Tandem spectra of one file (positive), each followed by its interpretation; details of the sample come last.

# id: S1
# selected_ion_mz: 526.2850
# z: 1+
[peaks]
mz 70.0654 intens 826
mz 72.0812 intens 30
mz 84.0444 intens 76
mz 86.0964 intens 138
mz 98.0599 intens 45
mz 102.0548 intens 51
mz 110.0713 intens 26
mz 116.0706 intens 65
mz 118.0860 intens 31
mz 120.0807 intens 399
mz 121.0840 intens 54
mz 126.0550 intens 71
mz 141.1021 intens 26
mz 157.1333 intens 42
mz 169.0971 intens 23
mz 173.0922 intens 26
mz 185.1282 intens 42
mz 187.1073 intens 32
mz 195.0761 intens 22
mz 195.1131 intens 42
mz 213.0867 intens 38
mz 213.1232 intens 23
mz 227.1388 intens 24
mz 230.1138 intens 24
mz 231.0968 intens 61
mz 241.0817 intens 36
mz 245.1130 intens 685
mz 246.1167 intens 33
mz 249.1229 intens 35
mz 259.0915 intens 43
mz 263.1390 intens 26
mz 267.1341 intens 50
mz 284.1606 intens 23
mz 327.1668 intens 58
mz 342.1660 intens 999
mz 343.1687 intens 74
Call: Tentatively CCC(C)C(N)C(=O)NC(C)C(=O)N1CCCC1C(=O)N1CCCC1C(=O)NC(CCC(=O)O)C(=O)O or a related isomer (C24H39N5O8, [M+H]+). Estimated probability 0.51. Retention time: 1.4 min.
Peak assignments: m/z 342.1660 C15H24N3O6+ | m/z 327.1668 C14H23N4O5+ | m/z 267.1341 C13H19N2O4+ | m/z 259.0915 C10H15N2O6+ | m/z 245.1130 C10H17N2O5+ | m/z 231.0968 C9H15N2O5+ | m/z 195.1131 C10H15N2O2+ | m/z 185.1282 C9H17N2O2+ | m/z 157.1333 C8H17N2O+ | m/z 126.0550 C6H8NO2+ | m/z 120.0807 C8H10N+ | m/z 116.0706 C5H10NO2+ | m/z 102.0548 C4H8NO2+ | m/z 98.0599 C5H8NO+ | m/z 86.0964 C5H12N+ | m/z 84.0444 C4H6NO+ | m/z 70.0654 C4H8N+
Candidates for C24H39N5O8 [M+H]+, with the chance of each: CCC(C)C(N)C(=O)NC(C)C(=O)N1CCCC1C(=O)N1CCCC1C(=O)NC(CCC(=O)O)C(=O)O, p=21% | CC(C)CC(N)C(=O)NC(C)C(=O)N1CCCC1C(=O)N1CCCC1C(=O)NC(CCC(=O)O)C(=O)O (in silico), p=3% | something else, p=76%

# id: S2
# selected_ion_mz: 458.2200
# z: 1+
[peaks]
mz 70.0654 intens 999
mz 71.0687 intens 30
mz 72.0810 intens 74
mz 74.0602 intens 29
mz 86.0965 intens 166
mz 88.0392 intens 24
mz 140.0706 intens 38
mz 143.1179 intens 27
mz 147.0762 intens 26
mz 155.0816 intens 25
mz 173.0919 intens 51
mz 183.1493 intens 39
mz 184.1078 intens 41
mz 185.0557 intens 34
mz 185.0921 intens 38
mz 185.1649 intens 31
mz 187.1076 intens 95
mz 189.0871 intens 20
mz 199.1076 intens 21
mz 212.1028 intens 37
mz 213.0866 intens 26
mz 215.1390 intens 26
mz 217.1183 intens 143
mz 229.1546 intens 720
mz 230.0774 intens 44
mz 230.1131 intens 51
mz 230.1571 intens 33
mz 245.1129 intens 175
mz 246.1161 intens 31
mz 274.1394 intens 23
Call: Small ions: 173.0919 C7H13N2O3+, 86.0965 C5H12N+, 72.0810 C4H10N+, 70.0654 C4H8N+. Often a marker: 86.0965 (leucine or isoleucine immonium), 70.0654 (proline immonium); isomers are possible. Retention time: 1.4 min.

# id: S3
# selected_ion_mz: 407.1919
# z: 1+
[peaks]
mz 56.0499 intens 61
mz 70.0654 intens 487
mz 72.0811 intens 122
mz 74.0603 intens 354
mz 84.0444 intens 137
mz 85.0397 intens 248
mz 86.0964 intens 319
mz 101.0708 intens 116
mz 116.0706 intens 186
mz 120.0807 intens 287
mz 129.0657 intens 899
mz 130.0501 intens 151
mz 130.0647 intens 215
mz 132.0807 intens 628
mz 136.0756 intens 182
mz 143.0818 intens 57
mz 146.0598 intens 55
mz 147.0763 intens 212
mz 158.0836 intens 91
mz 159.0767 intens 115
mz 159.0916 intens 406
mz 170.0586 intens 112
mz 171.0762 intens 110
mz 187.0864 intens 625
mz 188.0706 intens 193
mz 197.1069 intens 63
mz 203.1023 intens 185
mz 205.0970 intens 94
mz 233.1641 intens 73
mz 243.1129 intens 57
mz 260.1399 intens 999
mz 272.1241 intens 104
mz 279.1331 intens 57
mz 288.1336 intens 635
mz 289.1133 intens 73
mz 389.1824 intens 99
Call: Formula candidates: C19H27N4O6+, score 0.58. Top candidate: [M+H]+ of C19H26N4O6. Under C19H27N4O6+: assigned ions: 389.1824 C19H25N4O5+, 289.1133 C10H17N4O6+, 288.1336 C15H18N3O3+, 279.1331 C14H19N2O4+, 272.1241 C11H18N3O5+, 260.1399 C14H18N3O2+, 243.1129 C14H15N2O2+, 233.1641 C14H21N2O+, 205.0970 C11H13N2O2+, 203.1023 C8H15N2O4+, 197.1069 C13H13N2+, 188.0706 C11H10NO2+, 187.0864 C11H11N2O+, 171.0762 C7H11N2O3+, 159.0916 C10H11N2+, 159.0767 C6H11N2O3+, 147.0763 C5H11N2O3+, 146.0598 C9H8NO+, 143.0818 C6H11N2O2+, 136.0756 C8H10NO+, 132.0807 C9H10N+, 130.0647 C9H8N+, 130.0501 C5H8NO3+, 129.0657 C5H9N2O2+, 120.0807 C8H10N+, 116.0706 C5H10NO2+, 101.0708 C4H9N2O+, 86.0964 C5H12N+, 85.0397 C3H5N2O+, 84.0444 C4H6NO+, 74.0603 C3H8NO+, 72.0811 C4H10N+, 70.0654 C4H8N+, 56.0499 C3H6N+. Retention time: 1.5 min.

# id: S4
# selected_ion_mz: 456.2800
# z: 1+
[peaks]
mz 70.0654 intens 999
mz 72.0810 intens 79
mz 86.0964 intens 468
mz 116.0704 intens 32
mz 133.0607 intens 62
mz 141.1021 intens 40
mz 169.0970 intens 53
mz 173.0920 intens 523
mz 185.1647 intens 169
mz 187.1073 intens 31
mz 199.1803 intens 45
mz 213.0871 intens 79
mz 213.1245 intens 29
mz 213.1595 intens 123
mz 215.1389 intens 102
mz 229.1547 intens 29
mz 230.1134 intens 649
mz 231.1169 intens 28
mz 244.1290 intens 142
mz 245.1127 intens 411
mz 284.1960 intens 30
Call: Ion formula probably C21H38N5O6+. Estimated probability 0.65. Retention time: 1.5 min.
Peak assignments: m/z 245.1127 C10H17N2O5+ | m/z 244.1290 C10H18N3O4+ | m/z 230.1134 C9H16N3O4+ | m/z 215.1389 C10H19N2O3+ | m/z 213.1595 C11H21N2O2+ | m/z 213.0871 C9H13N2O4+ | m/z 199.1803 C11H23N2O+ | m/z 185.1647 C10H21N2O+ | m/z 173.0920 C7H13N2O3+ | m/z 169.0970 C8H13N2O2+ | m/z 141.1021 C7H13N2O+ | m/z 133.0607 C4H9N2O3+ | m/z 86.0964 C5H12N+ | m/z 72.0810 C4H10N+ | m/z 70.0654 C4H8N+

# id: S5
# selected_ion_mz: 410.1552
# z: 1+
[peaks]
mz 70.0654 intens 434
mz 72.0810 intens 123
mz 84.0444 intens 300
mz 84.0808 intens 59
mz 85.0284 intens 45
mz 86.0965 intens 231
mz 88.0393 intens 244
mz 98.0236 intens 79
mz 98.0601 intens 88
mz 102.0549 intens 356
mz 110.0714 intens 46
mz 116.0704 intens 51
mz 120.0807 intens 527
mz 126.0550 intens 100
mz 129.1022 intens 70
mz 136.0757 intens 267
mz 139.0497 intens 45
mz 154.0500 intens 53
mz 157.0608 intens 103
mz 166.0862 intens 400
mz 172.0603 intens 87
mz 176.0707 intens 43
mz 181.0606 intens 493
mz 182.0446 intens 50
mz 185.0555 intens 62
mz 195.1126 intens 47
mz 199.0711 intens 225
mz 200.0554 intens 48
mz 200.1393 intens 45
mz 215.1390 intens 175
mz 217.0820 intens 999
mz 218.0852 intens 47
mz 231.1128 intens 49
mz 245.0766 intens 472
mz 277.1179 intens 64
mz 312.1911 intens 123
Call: Tentatively Asp-Glu-Phe, NC(CC(=O)O)C(=O)NC(CCC(=O)O)C(=O)NC(Cc1ccccc1)C(=O)O or a related isomer (C18H23N3O8, [M+H]+). Estimated probability 0.62. Retention time: 1.5 min.
Peak assignments: m/z 277.1179 C14H17N2O4+ | m/z 245.0766 C9H13N2O6+ | m/z 231.1128 C13H15N2O2+ | m/z 217.0820 C8H13N2O5+ | m/z 215.1390 C10H19N2O3+ | m/z 200.1393 C9H18N3O2+ | m/z 200.0554 C8H10NO5+ | m/z 199.0711 C8H11N2O4+ | m/z 195.1126 C10H15N2O2+ | m/z 185.0555 C7H9N2O4+ | m/z 182.0446 C8H8NO4+ | m/z 181.0606 C8H9N2O3+ | m/z 176.0707 C10H10NO2+ | m/z 172.0603 C7H10NO4+ | m/z 166.0862 C9H12NO2+ | m/z 157.0608 C6H9N2O3+ | m/z 154.0500 C7H8NO3+ | m/z 139.0497 C6H7N2O2+ | m/z 136.0757 C8H10NO+ | m/z 129.1022 C6H13N2O+ | m/z 126.0550 C6H8NO2+ | m/z 120.0807 C8H10N+ | m/z 116.0704 C5H10NO2+ | m/z 110.0714 C5H8N3+ | m/z 102.0549 C4H8NO2+ | m/z 98.0601 C5H8NO+ | m/z 98.0236 C4H4NO2+ | m/z 88.0393 C3H6NO2+ | m/z 86.0965 C5H12N+ | m/z 85.0284 C4H5O2+ | m/z 84.0808 C5H10N+ | m/z 84.0444 C4H6NO+ | m/z 72.0810 C4H10N+ | m/z 70.0654 C4H8N+
Candidates for C18H23N3O8 [M+H]+, with the chance of each: Asp-Glu-Phe, NC(CC(=O)O)C(=O)NC(CCC(=O)O)C(=O)NC(Cc1ccccc1)C(=O)O, p=62% | something else, p=38%

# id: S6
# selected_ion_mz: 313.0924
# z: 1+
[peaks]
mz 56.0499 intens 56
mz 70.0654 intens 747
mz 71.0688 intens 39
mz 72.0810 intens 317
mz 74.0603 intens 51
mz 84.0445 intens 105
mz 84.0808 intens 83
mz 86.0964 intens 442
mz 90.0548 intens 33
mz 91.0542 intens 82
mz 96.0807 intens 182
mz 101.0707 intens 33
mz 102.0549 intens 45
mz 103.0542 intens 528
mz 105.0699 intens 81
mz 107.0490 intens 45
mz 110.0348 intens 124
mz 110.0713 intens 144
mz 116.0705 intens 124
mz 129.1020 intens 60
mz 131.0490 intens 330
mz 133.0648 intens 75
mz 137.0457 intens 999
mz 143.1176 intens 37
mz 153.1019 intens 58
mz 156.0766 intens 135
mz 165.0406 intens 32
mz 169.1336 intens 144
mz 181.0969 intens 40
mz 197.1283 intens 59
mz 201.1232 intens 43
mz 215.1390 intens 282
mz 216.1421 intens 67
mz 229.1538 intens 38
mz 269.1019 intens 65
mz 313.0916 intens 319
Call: Small ions: 156.0766 C6H10N3O2+, 137.0457 C5H5N4O+, 116.0705 C5H10NO2+, 110.0713 C5H8N3+, 110.0348 C4H4N3O+, 105.0699 C8H9+, 103.0542 C8H7+, 96.0807 C6H10N+, 91.0542 C7H7+, 86.0964 C5H12N+, 84.0808 C5H10N+, 84.0445 C4H6NO+, 74.0603 C3H8NO+, 72.0810 C4H10N+, 70.0654 C4H8N+, 56.0499 C3H6N+. Often a marker: 86.0964 (leucine or isoleucine immonium), 70.0654 (proline immonium); isomers are possible. Formula candidates: C15H13N4O4+, score 0.34. Retention time: 1.6 min.

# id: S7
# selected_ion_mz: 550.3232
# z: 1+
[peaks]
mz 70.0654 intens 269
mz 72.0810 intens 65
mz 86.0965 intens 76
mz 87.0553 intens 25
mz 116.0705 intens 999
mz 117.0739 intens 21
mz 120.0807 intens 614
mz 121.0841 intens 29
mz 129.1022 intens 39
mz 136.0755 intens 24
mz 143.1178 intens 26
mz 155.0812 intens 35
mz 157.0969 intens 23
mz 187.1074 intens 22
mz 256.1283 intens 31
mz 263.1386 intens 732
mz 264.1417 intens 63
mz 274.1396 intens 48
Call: Ion formula probably C27H44N5O7+. Estimated probability 0.55. Retention time: 1.7 min.
Peak assignments: m/z 274.1396 C11H20N3O5+ | m/z 263.1386 C14H19N2O3+ | m/z 120.0807 C8H10N+ | m/z 116.0705 C5H10NO2+ | m/z 86.0965 C5H12N+ | m/z 72.0810 C4H10N+ | m/z 70.0654 C4H8N+

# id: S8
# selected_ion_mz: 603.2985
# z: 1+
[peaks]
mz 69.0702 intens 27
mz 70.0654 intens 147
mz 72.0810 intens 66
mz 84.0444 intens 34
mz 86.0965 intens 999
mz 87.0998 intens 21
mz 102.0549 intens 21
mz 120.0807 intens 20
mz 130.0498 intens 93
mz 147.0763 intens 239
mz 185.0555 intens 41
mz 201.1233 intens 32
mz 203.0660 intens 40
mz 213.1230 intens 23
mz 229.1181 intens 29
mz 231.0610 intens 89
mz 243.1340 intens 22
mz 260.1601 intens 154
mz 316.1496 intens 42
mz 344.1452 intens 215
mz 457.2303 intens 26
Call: Likely formula C25H42N6O11 ([M+H]+, ion C25H43N6O11+). A better scan would help confirm this. Estimated probability 0.88. Retention time: 1.7 min.
Peak assignments: m/z 344.1452 C14H22N3O7+ | m/z 316.1496 C13H22N3O6+ | m/z 260.1601 C11H22N3O4+ | m/z 231.0610 C8H11N2O6+ | m/z 185.0555 C7H9N2O4+ | m/z 147.0763 C5H11N2O3+ | m/z 130.0498 C5H8NO3+ | m/z 86.0965 C5H12N+ | m/z 72.0810 C4H10N+ | m/z 70.0654 C4H8N+

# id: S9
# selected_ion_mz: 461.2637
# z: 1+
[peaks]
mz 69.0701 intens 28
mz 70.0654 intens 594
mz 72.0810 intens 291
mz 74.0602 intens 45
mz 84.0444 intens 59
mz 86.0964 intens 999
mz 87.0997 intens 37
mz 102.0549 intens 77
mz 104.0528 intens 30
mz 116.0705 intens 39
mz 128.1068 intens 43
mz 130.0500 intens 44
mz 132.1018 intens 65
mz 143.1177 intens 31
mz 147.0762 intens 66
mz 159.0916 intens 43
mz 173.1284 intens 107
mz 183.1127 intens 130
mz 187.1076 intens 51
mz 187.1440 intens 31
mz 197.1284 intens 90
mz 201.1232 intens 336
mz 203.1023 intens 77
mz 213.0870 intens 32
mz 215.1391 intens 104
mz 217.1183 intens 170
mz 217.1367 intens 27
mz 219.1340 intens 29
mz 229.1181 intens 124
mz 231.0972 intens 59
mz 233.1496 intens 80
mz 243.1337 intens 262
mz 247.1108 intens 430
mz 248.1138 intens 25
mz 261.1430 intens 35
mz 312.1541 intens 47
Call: Small ions: 173.1284 C8H17N2O2+, 147.0762 C5H11N2O3+, 132.1018 C6H14NO2+, 102.0549 C4H8NO2+, 86.0964 C5H12N+, 84.0444 C4H6NO+, 72.0810 C4H10N+, 70.0654 C4H8N+. Often a marker: 86.0964 (leucine or isoleucine immonium), 70.0654 (proline immonium); isomers are possible. Formula candidates: C25H37N2O6+, score 0.41. Retention time: 1.7 min.

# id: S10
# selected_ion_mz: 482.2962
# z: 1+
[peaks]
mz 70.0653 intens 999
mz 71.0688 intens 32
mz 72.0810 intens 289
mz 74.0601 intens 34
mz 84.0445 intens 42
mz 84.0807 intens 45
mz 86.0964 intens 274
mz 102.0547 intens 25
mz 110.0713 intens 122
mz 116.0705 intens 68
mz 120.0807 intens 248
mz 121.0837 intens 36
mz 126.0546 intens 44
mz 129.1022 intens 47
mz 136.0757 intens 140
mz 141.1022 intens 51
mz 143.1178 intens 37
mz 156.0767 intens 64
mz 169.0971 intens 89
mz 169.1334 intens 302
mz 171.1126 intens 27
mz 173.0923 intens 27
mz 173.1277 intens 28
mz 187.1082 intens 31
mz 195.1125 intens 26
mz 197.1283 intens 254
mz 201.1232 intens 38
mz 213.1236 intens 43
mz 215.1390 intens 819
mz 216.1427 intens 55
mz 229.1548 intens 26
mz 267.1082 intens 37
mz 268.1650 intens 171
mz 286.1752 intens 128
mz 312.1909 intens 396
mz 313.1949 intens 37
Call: Likely formula C23H39N5O6 ([M+H]+, ion C23H40N5O6+). Estimated probability 0.84. Retention time: 1.7 min.
Peak assignments: m/z 312.1909 C15H26N3O4+ | m/z 286.1752 C13H24N3O4+ | m/z 268.1650 C13H22N3O3+ | m/z 215.1390 C10H19N2O3+ | m/z 213.1236 C10H17N2O3+ | m/z 197.1283 C10H17N2O2+ | m/z 169.1334 C9H17N2O+ | m/z 169.0971 C8H13N2O2+ | m/z 156.0767 C6H10N3O2+ | m/z 141.1022 C7H13N2O+ | m/z 136.0757 C8H10NO+ | m/z 129.1022 C6H13N2O+ | m/z 126.0546 C6H8NO2+ | m/z 120.0807 C8H10N+ | m/z 116.0705 C5H10NO2+ | m/z 110.0713 C5H8N3+ | m/z 86.0964 C5H12N+ | m/z 84.0807 C5H10N+ | m/z 84.0445 C4H6NO+ | m/z 72.0810 C4H10N+ | m/z 70.0653 C4H8N+
Candidates for C23H39N5O6 [M+H]+, with the chance of each: CC(NC(=O)C(NC(=O)C1CCCN1C(=O)C1CCCN1C(=O)C(N)C(C)C)C(C)C)C(=O)O (in silico), p=17% | something else, p=83%

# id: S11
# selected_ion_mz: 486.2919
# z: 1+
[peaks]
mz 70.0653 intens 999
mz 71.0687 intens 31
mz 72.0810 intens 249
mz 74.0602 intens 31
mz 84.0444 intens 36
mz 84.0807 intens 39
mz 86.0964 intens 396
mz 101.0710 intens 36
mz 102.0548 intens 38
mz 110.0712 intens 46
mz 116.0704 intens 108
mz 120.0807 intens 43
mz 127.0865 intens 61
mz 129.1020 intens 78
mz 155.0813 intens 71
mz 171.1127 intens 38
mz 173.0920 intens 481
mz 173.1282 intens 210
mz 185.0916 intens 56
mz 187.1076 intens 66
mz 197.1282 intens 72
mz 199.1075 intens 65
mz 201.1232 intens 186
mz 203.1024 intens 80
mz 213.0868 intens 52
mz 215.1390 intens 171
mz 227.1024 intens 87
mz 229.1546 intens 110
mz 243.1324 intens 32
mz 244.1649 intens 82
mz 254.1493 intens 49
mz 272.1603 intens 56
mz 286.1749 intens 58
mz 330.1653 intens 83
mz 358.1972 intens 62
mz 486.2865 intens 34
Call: Likely formula C22H39N5O7 ([M+H]+, ion C22H40N5O7+). Estimated probability 0.87. Retention time: 1.8 min.
Peak assignments: m/z 486.2865 C22H40N5O7+ precursor | m/z 358.1972 C16H28N3O6+ | m/z 330.1653 C14H24N3O6+ | m/z 286.1749 C13H24N3O4+ | m/z 272.1603 C12H22N3O4+ | m/z 254.1493 C12H20N3O3+ | m/z 244.1649 C11H22N3O3+ | m/z 229.1546 C11H21N2O3+ | m/z 227.1024 C10H15N2O4+ | m/z 215.1390 C10H19N2O3+ | m/z 213.0868 C9H13N2O4+ | m/z 203.1024 C8H15N2O4+ | m/z 201.1232 C9H17N2O3+ | m/z 199.1075 C9H15N2O3+ | m/z 197.1282 C10H17N2O2+ | m/z 187.1076 C8H15N2O3+ | m/z 185.0916 C8H13N2O3+ | m/z 173.1282 C8H17N2O2+ | m/z 173.0920 C7H13N2O3+ | m/z 155.0813 C7H11N2O2+ | m/z 129.1020 C6H13N2O+ | m/z 127.0865 C6H11N2O+ | m/z 120.0807 C8H10N+ | m/z 116.0704 C5H10NO2+ | m/z 110.0712 C5H8N3+ | m/z 86.0964 C5H12N+ | m/z 72.0810 C4H10N+ | m/z 70.0653 C4H8N+

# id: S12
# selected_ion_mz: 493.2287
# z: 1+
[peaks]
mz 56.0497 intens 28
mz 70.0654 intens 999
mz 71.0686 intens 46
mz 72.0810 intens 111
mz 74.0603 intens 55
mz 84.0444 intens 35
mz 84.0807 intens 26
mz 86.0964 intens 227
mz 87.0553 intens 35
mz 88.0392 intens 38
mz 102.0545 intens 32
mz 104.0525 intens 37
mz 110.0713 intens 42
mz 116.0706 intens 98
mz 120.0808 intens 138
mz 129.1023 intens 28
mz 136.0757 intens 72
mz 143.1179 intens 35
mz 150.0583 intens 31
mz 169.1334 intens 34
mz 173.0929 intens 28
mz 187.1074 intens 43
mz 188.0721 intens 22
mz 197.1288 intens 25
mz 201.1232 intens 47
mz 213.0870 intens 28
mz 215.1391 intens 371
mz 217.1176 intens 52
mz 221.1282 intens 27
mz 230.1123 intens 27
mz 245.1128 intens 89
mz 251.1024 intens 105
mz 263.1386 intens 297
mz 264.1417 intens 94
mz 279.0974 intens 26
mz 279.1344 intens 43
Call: Likely formula C23H32N4O8 ([M+H]+, ion C23H33N4O8+). Estimated probability 0.72. Retention time: 1.8 min.
Peak assignments: m/z 279.1344 C14H19N2O4+ | m/z 263.1386 C14H19N2O3+ | m/z 251.1024 C12H15N2O4+ | m/z 245.1128 C10H17N2O5+ | m/z 217.1176 C9H17N2O4+ | m/z 215.1391 C10H19N2O3+ | m/z 201.1232 C9H17N2O3+ | m/z 187.1074 C8H15N2O3+ | m/z 136.0757 C8H10NO+ | m/z 120.0808 C8H10N+ | m/z 116.0706 C5H10NO2+ | m/z 110.0713 C5H8N3+ | m/z 86.0964 C5H12N+ | m/z 74.0603 C3H8NO+ | m/z 72.0810 C4H10N+ | m/z 70.0654 C4H8N+

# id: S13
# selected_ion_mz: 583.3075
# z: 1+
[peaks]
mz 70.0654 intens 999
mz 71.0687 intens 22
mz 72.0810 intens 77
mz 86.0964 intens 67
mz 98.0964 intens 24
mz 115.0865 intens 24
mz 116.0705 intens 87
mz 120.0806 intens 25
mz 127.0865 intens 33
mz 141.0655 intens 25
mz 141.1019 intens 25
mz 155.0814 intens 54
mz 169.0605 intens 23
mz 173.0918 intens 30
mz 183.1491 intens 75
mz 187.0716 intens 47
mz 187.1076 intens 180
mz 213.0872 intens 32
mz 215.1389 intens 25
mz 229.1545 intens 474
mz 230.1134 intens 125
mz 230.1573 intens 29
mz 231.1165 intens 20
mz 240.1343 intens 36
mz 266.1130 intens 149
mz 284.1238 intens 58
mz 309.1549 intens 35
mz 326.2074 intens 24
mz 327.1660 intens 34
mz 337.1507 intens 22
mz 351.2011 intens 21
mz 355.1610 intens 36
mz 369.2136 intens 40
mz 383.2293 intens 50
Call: Ion formula probably C26H43N6O9+. Estimated probability 0.53. Retention time: 1.8 min.
Peak assignments: m/z 284.1238 C12H18N3O5+ | m/z 266.1130 C12H16N3O4+ | m/z 230.1134 C9H16N3O4+ | m/z 229.1545 C11H21N2O3+ | m/z 187.1076 C8H15N2O3+ | m/z 183.1491 C10H19N2O+ | m/z 155.0814 C7H11N2O2+ | m/z 116.0705 C5H10NO2+ | m/z 86.0964 C5H12N+ | m/z 72.0810 C4H10N+ | m/z 70.0654 C4H8N+

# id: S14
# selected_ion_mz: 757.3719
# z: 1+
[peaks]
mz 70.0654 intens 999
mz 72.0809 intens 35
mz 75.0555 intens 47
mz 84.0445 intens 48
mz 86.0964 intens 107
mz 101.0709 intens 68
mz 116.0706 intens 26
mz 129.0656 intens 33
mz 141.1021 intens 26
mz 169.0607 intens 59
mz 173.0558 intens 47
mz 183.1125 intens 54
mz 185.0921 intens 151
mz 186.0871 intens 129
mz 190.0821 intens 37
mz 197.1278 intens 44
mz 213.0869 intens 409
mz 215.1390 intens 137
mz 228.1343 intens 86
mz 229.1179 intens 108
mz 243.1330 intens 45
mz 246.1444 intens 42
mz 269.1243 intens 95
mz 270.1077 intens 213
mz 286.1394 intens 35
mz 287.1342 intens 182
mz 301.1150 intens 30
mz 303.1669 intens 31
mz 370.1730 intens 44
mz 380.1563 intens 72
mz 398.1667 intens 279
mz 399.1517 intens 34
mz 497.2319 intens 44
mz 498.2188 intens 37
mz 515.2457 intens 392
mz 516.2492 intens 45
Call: Ion formula probably C32H53N8O13+. Likely class: Polypeptides. Estimated probability 0.69. Retention time: 1.8 min.
Peak assignments: m/z 370.1730 C15H24N5O6+ | m/z 270.1077 C11H16N3O5+ | m/z 246.1444 C10H20N3O4+ | m/z 243.1330 C11H19N2O4+ | m/z 229.1179 C10H17N2O4+ | m/z 228.1343 C10H18N3O3+ | m/z 215.1390 C10H19N2O3+ | m/z 213.0869 C9H13N2O4+ | m/z 197.1278 C10H17N2O2+ | m/z 186.0871 C7H12N3O3+ | m/z 185.0921 C8H13N2O3+ | m/z 183.1125 C9H15N2O2+ | m/z 173.0558 C6H9N2O4+ | m/z 169.0607 C7H9N2O3+ | m/z 101.0709 C4H9N2O+ | m/z 86.0964 C5H12N+ | m/z 84.0445 C4H6NO+ | m/z 75.0555 C2H7N2O+ | m/z 70.0654 C4H8N+

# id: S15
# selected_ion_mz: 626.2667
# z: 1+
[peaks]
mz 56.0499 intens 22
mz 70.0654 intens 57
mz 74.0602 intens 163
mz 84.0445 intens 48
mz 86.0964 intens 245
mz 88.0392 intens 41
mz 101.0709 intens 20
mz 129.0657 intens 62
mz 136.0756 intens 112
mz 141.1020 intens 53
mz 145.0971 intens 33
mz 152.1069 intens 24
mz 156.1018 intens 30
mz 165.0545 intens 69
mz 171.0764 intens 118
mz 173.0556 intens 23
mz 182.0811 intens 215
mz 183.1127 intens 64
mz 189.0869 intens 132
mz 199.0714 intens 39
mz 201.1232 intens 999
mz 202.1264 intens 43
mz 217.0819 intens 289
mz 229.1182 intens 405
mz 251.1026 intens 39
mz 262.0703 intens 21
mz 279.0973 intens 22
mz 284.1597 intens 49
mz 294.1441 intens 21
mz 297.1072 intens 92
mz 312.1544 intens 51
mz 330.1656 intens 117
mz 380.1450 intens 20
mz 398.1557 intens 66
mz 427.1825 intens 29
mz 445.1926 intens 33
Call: Tentatively CC(C)CC(NC(=O)C(N)CC(=O)O)C(=O)NC(C(=O)NC(CC(=O)O)C(=O)NC(Cc1ccc(O)cc1)C(=O)O)C(C)O or a related isomer (C27H39N5O12, [M+H]+). Likely class: Polypeptides. Estimated probability 0.51. Retention time: 1.8 min.
Peak assignments: m/z 398.1557 C17H24N3O8+ | m/z 330.1656 C14H24N3O6+ | m/z 312.1544 C14H22N3O5+ | m/z 297.1072 C13H17N2O6+ | m/z 284.1597 C13H22N3O4+ | m/z 229.1182 C10H17N2O4+ | m/z 217.0819 C8H13N2O5+ | m/z 201.1232 C9H17N2O3+ | m/z 189.0869 C7H13N2O4+ | m/z 183.1127 C9H15N2O2+ | m/z 182.0811 C9H12NO3+ | m/z 171.0764 C7H11N2O3+ | m/z 165.0545 C9H9O3+ | m/z 141.1020 C7H13N2O+ | m/z 136.0756 C8H10NO+ | m/z 129.0657 C5H9N2O2+ | m/z 88.0392 C3H6NO2+ | m/z 86.0964 C5H12N+ | m/z 84.0445 C4H6NO+ | m/z 74.0602 C3H8NO+ | m/z 70.0654 C4H8N+
Candidates for C27H39N5O12 [M+H]+, with the chance of each: CC(C)CC(NC(=O)C(N)CC(=O)O)C(=O)NC(C(=O)NC(CC(=O)O)C(=O)NC(Cc1ccc(O)cc1)C(=O)O)C(C)O, p=51% | something else, p=49%

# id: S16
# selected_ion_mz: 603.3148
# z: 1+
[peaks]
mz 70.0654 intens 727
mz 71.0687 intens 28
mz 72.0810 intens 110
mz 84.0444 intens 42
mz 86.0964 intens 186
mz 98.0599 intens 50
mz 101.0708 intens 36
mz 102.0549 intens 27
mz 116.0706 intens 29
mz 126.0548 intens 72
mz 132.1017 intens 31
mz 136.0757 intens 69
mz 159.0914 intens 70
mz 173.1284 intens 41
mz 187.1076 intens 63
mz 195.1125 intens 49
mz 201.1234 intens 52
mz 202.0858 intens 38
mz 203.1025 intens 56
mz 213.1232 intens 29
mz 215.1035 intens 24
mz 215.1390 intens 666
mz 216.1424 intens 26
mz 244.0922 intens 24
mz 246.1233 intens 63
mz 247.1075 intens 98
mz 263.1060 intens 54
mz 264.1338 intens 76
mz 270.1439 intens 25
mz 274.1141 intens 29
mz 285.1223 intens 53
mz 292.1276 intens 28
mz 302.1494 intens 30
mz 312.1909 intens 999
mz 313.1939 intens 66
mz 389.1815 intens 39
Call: Small ions: 159.0914 C10H11N2+, 136.0757 C8H10NO+, 126.0548 C6H8NO2+, 86.0964 C5H12N+, 72.0810 C4H10N+, 70.0654 C4H8N+. Often a marker: 86.0964 (leucine or isoleucine immonium), 70.0654 (proline immonium); isomers are possible. Retention time: 1.8 min.

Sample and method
Source given for the study: environmental samples
Acquired on: Q Exactive
Preparation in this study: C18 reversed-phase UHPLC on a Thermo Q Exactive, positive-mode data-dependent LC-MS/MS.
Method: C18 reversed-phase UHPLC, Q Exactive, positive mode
Data set: EMP 500 Metabolomics
Keywords: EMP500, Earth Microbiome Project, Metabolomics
